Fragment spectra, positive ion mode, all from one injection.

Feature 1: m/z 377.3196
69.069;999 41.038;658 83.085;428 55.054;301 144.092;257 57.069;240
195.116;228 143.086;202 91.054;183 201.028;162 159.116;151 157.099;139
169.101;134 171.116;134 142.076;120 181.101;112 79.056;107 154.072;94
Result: Best ion formula, uncertain: C28H41+. This scan alone may not settle the call. RT 888 s.
Assigned peaks: m/z 41.038 C3H5+ | m/z 55.054 C4H7+ | m/z 57.069 C4H9+ | m/z 69.069 C5H9+ | m/z 83.085 C6H11+ | m/z 91.054 C7H7+ | m/z 143.086 C11H11+ | m/z 159.116 C12H15+ | m/z 169.101 C13H13+ | m/z 171.116 C13H15+ | m/z 181.101 C14H13+ | m/z 195.116 C15H15+

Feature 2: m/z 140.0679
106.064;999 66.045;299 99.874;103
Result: Best ion formula, uncertain: C5H11NNaO2+. This scan alone may not settle the call. Much of the strong signal is not assigned to this ion. RT 892 s.

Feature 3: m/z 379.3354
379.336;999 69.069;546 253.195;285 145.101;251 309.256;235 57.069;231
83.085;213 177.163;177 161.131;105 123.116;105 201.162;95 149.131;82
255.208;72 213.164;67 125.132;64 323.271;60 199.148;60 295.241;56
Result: Best ion formula, uncertain: C28H43+. RT 899 s.
Assigned peaks: m/z 57.069 C4H9+ | m/z 69.069 C5H9+ | m/z 83.085 C6H11+ | m/z 123.116 C9H15+ | m/z 125.132 C9H17+ | m/z 145.101 C11H13+ | m/z 149.131 C11H17+ | m/z 161.131 C12H17+ | m/z 177.163 C13H21+ | m/z 199.148 C15H19+ | m/z 201.162 C15H21+ | m/z 213.164 C16H21+ | m/z 253.195 C19H25+ | m/z 295.241 C22H31+ loss of C6H12 | m/z 309.256 C23H33+ loss of C5H10 | m/z 379.336 precursor
Possible structures (probability): Ergosterol, CC(C)C(C)C=CC(C)C1CCC2C3=CC=C4CC(O)CCC4(C)C3CCC21C as [M+H-H2O]+, p=0.10 | Vitamin D2, C=C1CCC(O)CC1=CC=C1CCCC2(C)C1CCC2C(C)C=CC(C)C(C)C as [M+H-H2O]+, p=0.10 | CC(C)C(C)C=CC(C)C1CCC2C3=CC=C4CC=CCC4(C)C3CCC21C as [M+H]+ (in silico), p=0.04 | other, p=0.76

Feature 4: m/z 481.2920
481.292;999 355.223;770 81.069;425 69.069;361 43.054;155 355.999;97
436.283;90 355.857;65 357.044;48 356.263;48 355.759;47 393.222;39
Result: C28H42NaO5+; most likely C28H42O5 as [M+Na]+. No structure assigned. Class: Prenol lipids. This scan alone may not settle the call. RT 901 s.
Assigned peaks: m/z 43.054 C3H7+ | m/z 69.069 C5H9+ | m/z 81.069 C6H9+ | m/z 355.223 C21H32NaO3+ | m/z 481.292 precursor
Possible structures for C28H42O5 [M+Na]+ (probability): Chaxine B, CC(C)C(C)C=CC(C)C1CCC2C(=CC(=O)OC3(C)CCC(O)CC3=O)C(=O)CCC21C, p=0.29 | CC(C)C(C)C=CC(C)C1CCC2C(=CC(=O)OC3CCC(C)(O)C(=O)C3)C(=O)CCC21C, p=0.04 | other, p=0.67

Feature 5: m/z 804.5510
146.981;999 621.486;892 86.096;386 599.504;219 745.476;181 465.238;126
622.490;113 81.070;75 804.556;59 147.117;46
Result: Tentatively the lipid PC 36:4 (C44H80NO8P, [M+Na]+). RT 902 s.
Assigned peaks: m/z 81.070 C6H9+ | m/z 86.096 C5H12N+ | m/z 146.981 C2H5NaO4P+ | m/z 147.117 C11H15+ | m/z 599.504 C39H67O4+ | m/z 745.476 C41H71NaO8P+ loss of C3H9N | m/z 804.556 precursor

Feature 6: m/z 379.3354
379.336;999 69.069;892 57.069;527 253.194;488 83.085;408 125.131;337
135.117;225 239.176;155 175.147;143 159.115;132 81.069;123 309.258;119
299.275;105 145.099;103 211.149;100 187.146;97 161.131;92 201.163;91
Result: Likely Ergosterol, CC(C)C(C)C=CC(C)C1CCC2C3=CC=C4CC(O)CCC4(C)C3CCC21C or a close isomer (C28H44O, [M+H-H2O]+). Class: Steroids and steroid derivatives. RT 902 s.
Assigned peaks: m/z 57.069 C4H9+ | m/z 69.069 C5H9+ | m/z 81.069 C6H9+ | m/z 83.085 C6H11+ | m/z 125.131 C9H17+ | m/z 135.117 C10H15+ | m/z 161.131 C12H17+ | m/z 175.147 C13H19+ | m/z 201.163 C15H21+ | m/z 253.194 C19H25+ | m/z 309.258 C23H33+ loss of C5H10 | m/z 379.336 precursor
Possible structures for C28H44O [M+H-H2O]+ (probability): Ergosterol, CC(C)C(C)C=CC(C)C1CCC2C3=CC=C4CC(O)CCC4(C)C3CCC21C, p=0.35 | other, p=0.65

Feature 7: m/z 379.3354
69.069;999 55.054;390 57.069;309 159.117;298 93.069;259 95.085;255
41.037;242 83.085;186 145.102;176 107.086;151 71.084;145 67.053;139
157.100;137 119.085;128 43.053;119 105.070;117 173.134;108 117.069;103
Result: Composition C28H43+; not identified further. Class: Steroids and steroid derivatives. This scan alone may not settle the call. RT 903 s.
Assigned peaks: m/z 55.054 C4H7+ | m/z 57.069 C4H9+ | m/z 69.069 C5H9+ | m/z 83.085 C6H11+ | m/z 93.069 C7H9+ | m/z 95.085 C7H11+ | m/z 105.070 C8H9+ | m/z 107.086 C8H11+ | m/z 117.069 C9H9+ | m/z 119.085 C9H11+ | m/z 145.102 C11H13+ | m/z 157.100 C12H13+ | m/z 159.117 C12H15+
Possible structures (probability): Ergosterol, CC(C)C(C)C=CC(C)C1CCC2C3=CC=C4CC(O)CCC4(C)C3CCC21C as [M+H-H2O]+, p=0.23 | CC(C)C(C)C=CC(C)C1CCC2C3C(O)C=C4CC(O)CCC4(C)C3CCC12C as [M+H-2H2O]+, p=0.07 | CC1=C(C=CC2=CCCC3(C)C2CCC3C(C)C=CC(C)C(C)C)CC(O)CC1 as [M+H-H2O]+, p=0.04 | ergosta-7,22-diene-3beta,6beta-diol, CC(C)C(C)C=CC(C)C1CCC2C3=CC(O)C4CC(O)CCC4(C)C3CCC21C as [M+H-2H2O]+, p=0.03 | other, p=0.63

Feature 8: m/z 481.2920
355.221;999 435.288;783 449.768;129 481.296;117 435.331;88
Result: Best ion formula, uncertain: C28H42NaO5+. This scan alone may not settle the call. Much of the strong signal is not assigned to this ion. RT 904 s.

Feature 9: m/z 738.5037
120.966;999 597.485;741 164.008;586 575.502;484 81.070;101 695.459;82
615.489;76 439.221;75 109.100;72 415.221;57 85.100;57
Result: Composition C39H74NNaO8P+; not identified further. Class: Glycerophospholipids. RT 906 s.
Assigned peaks: m/z 81.070 C6H9+ | m/z 85.100 C6H13+ | m/z 109.100 C8H13+ | m/z 164.008 C2H8NNaO4P+ | m/z 415.221 C19H37NaO6P+ | m/z 439.221 C21H37NaO6P+ | m/z 575.502 C37H67O4+ | m/z 695.459 C37H69NaO8P+ loss of C2H5N

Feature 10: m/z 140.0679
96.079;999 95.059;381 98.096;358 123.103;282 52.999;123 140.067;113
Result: C5H11NNaO2+; most likely C5H11NO2 as [M+Na]+. No structure assigned. RT 907 s.
Assigned peaks: m/z 52.999 CH2NaO+ loss of C4H9NO | m/z 96.079 C4H11NNa+ loss of CO2 | m/z 140.067 precursor
Possible structures for C5H11NO2 [M+Na]+ (probability): VALINE, CC(C)C(N)C(=O)O, p=0.17 | Amyl nitrite, CC(C)CCON=O, p=0.03 | other, p=0.80

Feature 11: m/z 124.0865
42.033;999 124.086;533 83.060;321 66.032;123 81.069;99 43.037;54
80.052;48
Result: Composition C6H10N3+; not identified further. This scan alone may not settle the call. RT 907 s.
Assigned peaks: m/z 42.033 C2H4N+ loss of C4H6N2 | m/z 83.060 C4H7N2+ loss of C2H3N | m/z 124.086 precursor

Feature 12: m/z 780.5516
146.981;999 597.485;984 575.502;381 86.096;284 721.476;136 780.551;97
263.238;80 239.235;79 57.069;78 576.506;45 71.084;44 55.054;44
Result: C42H80NNaO8P+; most likely C42H80NO8P as [M+Na]+. No structure assigned. Class: Glycerophospholipids. RT 909 s.
Assigned peaks: m/z 55.054 C4H7+ | m/z 57.069 C4H9+ | m/z 86.096 C5H12N+ | m/z 146.981 C2H5NaO4P+ | m/z 721.476 C39H71NaO8P+ loss of C3H9N | m/z 780.551 precursor

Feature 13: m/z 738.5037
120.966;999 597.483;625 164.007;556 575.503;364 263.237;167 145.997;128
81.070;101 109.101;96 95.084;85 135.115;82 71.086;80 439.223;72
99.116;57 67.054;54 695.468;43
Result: Composition C39H74NNaO8P+; not identified further. Class: Glycerophospholipids. RT 910 s.
Assigned peaks: m/z 67.054 C5H7+ | m/z 71.086 C5H11+ | m/z 81.070 C6H9+ | m/z 109.101 C8H13+ | m/z 135.115 C10H15+ | m/z 145.997 C2H6NNaO3P+ | m/z 164.007 C2H8NNaO4P+ | m/z 263.237 C18H31O+ | m/z 575.503 C37H67O4+ | m/z 597.483 C37H66NaO4+

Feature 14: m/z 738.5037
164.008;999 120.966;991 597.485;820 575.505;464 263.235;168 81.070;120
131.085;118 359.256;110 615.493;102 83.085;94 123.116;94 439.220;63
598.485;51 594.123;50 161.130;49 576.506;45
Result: C39H74NNaO8P+; most likely C39H74NO8P as [M+Na]+. No structure assigned. Class: Glycerophospholipids. RT 912 s.
Assigned peaks: m/z 81.070 C6H9+ | m/z 83.085 C6H11+ | m/z 123.116 C9H15+ | m/z 131.085 C10H11+ | m/z 164.008 C2H8NNaO4P+ | m/z 263.235 C18H31O+ | m/z 439.220 C21H37NaO6P+ | m/z 615.493 C37H68NaO5+

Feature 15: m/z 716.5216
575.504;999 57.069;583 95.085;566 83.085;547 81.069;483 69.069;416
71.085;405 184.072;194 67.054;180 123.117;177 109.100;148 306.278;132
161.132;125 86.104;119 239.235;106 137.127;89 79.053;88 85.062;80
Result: Composition C39H75NO8P+; not identified further. Class: Glycerophospholipids. This scan alone may not settle the call. RT 912 s.
Assigned peaks: m/z 57.069 C4H9+ | m/z 67.054 C5H7+ | m/z 69.069 C5H9+ | m/z 71.085 C5H11+ | m/z 79.053 C6H7+ | m/z 81.069 C6H9+ | m/z 83.085 C6H11+ | m/z 95.085 C7H11+ | m/z 123.117 C9H15+ | m/z 161.132 C12H17+ | m/z 184.072 C5H15NO4P+ | m/z 306.278 C20H36NO+ | m/z 575.504 C37H67O4+

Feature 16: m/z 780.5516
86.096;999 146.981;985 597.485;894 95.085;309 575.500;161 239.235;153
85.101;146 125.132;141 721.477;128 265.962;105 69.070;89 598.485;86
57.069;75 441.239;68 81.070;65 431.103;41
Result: C42H80NNaO8P+; most likely C42H80NO8P as [M+Na]+. No structure assigned. Class: Glycerophospholipids. RT 913 s.
Assigned peaks: m/z 57.069 C4H9+ | m/z 69.070 C5H9+ | m/z 81.070 C6H9+ | m/z 85.101 C6H13+ | m/z 86.096 C5H12N+ | m/z 95.085 C7H11+ | m/z 125.132 C9H17+ | m/z 146.981 C2H5NaO4P+ | m/z 441.239 C23H38O6P+ | m/z 721.477 C39H71NaO8P+ loss of C3H9N

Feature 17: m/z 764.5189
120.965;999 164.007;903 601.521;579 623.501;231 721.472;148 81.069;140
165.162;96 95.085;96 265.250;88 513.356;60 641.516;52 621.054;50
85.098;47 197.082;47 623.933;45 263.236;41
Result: Composition C41H76NNaO8P+; not identified further. RT 918 s.

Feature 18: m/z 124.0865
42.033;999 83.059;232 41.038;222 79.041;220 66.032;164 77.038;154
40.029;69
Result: Composition C6H10N3+; not identified further. This scan alone may not settle the call. RT 921 s.

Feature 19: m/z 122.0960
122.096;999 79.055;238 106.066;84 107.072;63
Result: C8H12N+; most likely C8H11N as [M+H]+. No structure assigned. Class: Pyridines and derivatives. This scan alone may not settle the call. RT 922 s.
Assigned peaks: m/z 79.055 C6H7+ loss of C2H5N | m/z 106.066 C7H8N+ loss of CH4 | m/z 122.096 precursor
Possible structures for C8H11N [M+H]+ (probability): 2,4,6-Trimethylpyridine, Cc1cc(C)nc(C)c1, p=0.43 | 2,3,6-trimethylpyridine, Cc1ccc(C)c(C)n1, p=0.06 | other, p=0.51

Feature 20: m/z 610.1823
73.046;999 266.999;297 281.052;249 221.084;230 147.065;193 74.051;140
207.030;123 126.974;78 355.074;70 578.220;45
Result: Reads as siloxane background ion. RT 925 s.

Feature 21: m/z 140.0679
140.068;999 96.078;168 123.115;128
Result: C5H11NNaO2+; most likely C5H11NO2 as [M+Na]+. No structure assigned. This scan alone may not settle the call. RT 925 s.
Assigned peaks: m/z 96.078 C4H11NNa+ loss of CO2 | m/z 140.068 precursor
Possible structures for C5H11NO2 [M+Na]+ (probability): Amyl nitrite, CC(C)CCON=O, p=0.21 | VALINE, CC(C)C(N)C(=O)O, p=0.04 | Isovaline, CCC(C)(N)C(=O)O, p=0.03 | other, p=0.72

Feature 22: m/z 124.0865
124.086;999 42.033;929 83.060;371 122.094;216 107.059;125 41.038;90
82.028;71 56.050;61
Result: Composition C6H10N3+; not identified further. This scan alone may not settle the call. RT 930 s.
Assigned peaks: m/z 41.038 C3H5+ loss of C3H5N3 | m/z 42.033 C2H4N+ loss of C4H6N2 | m/z 83.060 C4H7N2+ loss of C2H3N | m/z 107.059 C6H7N2+ loss of NH3 | m/z 124.086 precursor

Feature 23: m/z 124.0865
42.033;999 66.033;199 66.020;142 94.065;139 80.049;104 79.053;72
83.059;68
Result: C6H10N3+; most likely C6H9N3 as [M+H]+. No structure assigned. This scan alone may not settle the call. RT 933 s.
Assigned peaks: m/z 42.033 C2H4N+ loss of C4H6N2 | m/z 80.049 C5H6N+ loss of CH4N2
Possible structures for C6H9N3 [M+H]+ (probability): 3,3'-Iminobispropanenitrile, N#CCCNCCC#N, p=0.37 | 2,5-dimethylpyrimidin-4-amine, Cc1ncc(C)c(N)n1, p=0.04 | 2-amino-4,6-dimethylpyrimidine, Cc1cc(C)nc(N)n1, p=0.04 | other, p=0.55

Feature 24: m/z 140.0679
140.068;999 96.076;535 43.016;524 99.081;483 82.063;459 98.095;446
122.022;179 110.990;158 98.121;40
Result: Best ion formula, uncertain: C5H11NNaO2+. This scan alone may not settle the call. RT 934 s.

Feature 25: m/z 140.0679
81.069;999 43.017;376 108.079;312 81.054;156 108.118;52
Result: Best ion formula, uncertain: C5H11NNaO2+. This scan alone may not settle the call. RT 934 s.

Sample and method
Sample origin: Aspergillus section Flavi
Acquired on: Agilent Quadrupole Time-of-Flight LC/MS
Material: agar culture plugs
Extract: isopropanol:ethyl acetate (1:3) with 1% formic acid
Time: 7 days
Medium: Czapek yeast agar (CYA)
Data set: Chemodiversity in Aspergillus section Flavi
